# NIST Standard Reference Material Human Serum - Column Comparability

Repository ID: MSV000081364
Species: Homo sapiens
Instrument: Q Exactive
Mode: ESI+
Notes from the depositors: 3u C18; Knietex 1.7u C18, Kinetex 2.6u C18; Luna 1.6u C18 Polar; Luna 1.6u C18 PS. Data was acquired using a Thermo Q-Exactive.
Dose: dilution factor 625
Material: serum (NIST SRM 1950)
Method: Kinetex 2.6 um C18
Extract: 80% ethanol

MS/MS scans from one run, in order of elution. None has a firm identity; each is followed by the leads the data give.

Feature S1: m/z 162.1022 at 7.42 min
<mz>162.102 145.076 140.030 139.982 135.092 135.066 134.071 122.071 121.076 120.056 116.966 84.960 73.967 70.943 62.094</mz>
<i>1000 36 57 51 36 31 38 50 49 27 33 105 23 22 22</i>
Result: Ion formula probably C9H12N3+. This scan alone may not settle the call.

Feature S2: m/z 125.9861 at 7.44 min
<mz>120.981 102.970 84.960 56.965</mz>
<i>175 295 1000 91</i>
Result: Probably not a sample metabolite as such: calcium adduct ion, CaC3H4NO2+.

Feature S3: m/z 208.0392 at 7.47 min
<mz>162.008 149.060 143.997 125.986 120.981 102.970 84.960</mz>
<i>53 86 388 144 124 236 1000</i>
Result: Probably not a sample metabolite as such: calcium adduct ion, CaC7H10N3O2+.
